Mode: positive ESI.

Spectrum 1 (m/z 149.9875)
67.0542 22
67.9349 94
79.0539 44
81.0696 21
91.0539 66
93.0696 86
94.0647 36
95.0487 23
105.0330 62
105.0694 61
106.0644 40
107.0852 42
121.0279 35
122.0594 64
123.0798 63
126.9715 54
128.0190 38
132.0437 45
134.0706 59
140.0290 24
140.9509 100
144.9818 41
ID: Likely inorganic or metal-containing ion. A better scan would help confirm this. Retention time: 740 s.

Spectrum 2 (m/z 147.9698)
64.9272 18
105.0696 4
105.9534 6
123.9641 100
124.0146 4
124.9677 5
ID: Likely inorganic or metal-containing ion. Retention time: 748 s.

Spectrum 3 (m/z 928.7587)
67.0542 67 C5H7+
69.0698 32 C5H9+
74.0963 28
79.0541 28 C6H7+
81.0697 100 C6H9+
83.0853 23 C6H11+
93.0697 45 C7H9+
95.0853 86 C7H11+
105.0696 19 C8H9+
107.0853 30 C8H11+
109.1009 47 C8H13+
119.0852 23 C9H11+
121.1011 34
123.1162 22 C9H15+
133.1010 25
135.1165 28 C10H15+
147.1163 24 C11H15+
149.1321 20 C11H17+
337.2723 19 C21H37O3+
595.4714 38 C39H63O4+
613.4773 21
875.7075 74 C57H95O6+
ID: Best ion formula, uncertain: C57H102NO8+. Retention time: 722 s.

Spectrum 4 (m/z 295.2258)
67.0542 34 C5H7+
69.0698 24 C5H9+
71.0854 19 C5H11+
79.0541 18 C6H7+
81.0697 36 C6H9+
83.0853 18 C6H11+
93.0697 29 C7H9+
95.0490 19 C6H7O+
95.0853 24 C7H11+
99.0803 18 C6H11O+
107.0853 25 C8H11+
109.1010 20 C8H13+
121.1007 15
133.1009 17
135.1164 18 C10H15+
147.1165 20 C11H15+
149.1319 15 C11H17+
151.1114 48 C10H15O+
161.1320 17 C12H17+
179.1428 18 C12H19O+
277.2154 100 C18H29O2+
295.2254 17 C18H31O3+ (precursor)
ID: Tentatively the lipid FA 18:3;O (C18H30O3, [M+H]+). Retention time: 738 s.

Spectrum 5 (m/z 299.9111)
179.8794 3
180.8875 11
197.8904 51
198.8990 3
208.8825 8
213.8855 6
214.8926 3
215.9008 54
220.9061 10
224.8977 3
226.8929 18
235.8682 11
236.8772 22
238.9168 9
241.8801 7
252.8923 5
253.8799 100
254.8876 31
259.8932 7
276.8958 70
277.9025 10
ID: Likely inorganic or metal-containing ion. Retention time: 742 s.

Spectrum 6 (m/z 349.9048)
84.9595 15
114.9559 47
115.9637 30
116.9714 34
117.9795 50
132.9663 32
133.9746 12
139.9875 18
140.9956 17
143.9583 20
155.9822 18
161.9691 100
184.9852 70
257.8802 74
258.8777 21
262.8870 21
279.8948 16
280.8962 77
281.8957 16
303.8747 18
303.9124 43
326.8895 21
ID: Likely inorganic or metal-containing ion. Retention time: 729 s.

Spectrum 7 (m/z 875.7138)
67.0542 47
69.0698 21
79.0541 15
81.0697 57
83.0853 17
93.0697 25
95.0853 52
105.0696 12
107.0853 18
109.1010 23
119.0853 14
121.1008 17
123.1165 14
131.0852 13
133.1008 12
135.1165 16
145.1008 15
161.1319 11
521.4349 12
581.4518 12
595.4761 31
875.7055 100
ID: By mass alone: 161.1319 C12H17+, 145.1008 C11H13+, 135.1165 C10H15+, 131.0852 C10H11+, 123.1165 C9H15+, 119.0853 C9H11+, 109.1010 C8H13+, 107.0853 C8H11+, 105.0696 C8H9+, 95.0853 C7H11+, 93.0697 C7H9+, 83.0853 C6H11+, 81.0697 C6H9+, 79.0541 C6H7+, 69.0698 C5H9+, 67.0542 C5H7+. No formula scored well. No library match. Retention time: 721 s.

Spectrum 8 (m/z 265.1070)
57.0700 9 C4H9+
67.0543 11 C5H7+
69.0698 15 C5H9+
81.0698 18 C6H9+
83.0490 21 C5H7O+
83.0853 9 C6H11+
95.0853 25 C7H11+
107.0853 9 C8H11+
109.1008 16 C8H13+
121.1009 9
135.1160 13 C10H15+
139.0385 51 C7H7O3+
139.0750 10 C8H11O2+
167.0701 9 C9H11O3+
168.0777 100 C9H12O3+•
203.1061 50 C13H15O2+
214.8952 12
219.0646 10 C12H11O4+
232.9054 11
242.8895 32
247.0956 14 C14H15O4+
265.1062 81 C14H17O5+ (precursor)
ID: Tentatively COc1cc(C(C)C2OC(=O)C=C2C)oc(=O)c1C or a related isomer (C14H16O5, [M+H]+). Retention time: 748 s.
Possible structures for C14H16O5 [M+H]+ (probability): 0.31 COc1cc(C(C)C2OC(=O)C=C2C)oc(=O)c1C; 0.69 none of these

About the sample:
Source: Alternaria
Acquired on: Q Exactive
Extract: ethyl acetate
Time: 3 weeks
Material: fungal culture extract
Method: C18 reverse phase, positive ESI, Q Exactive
Title: Chemical and Genetic Fungal Diversity
Keywords: LCMS, ALTERNARIA
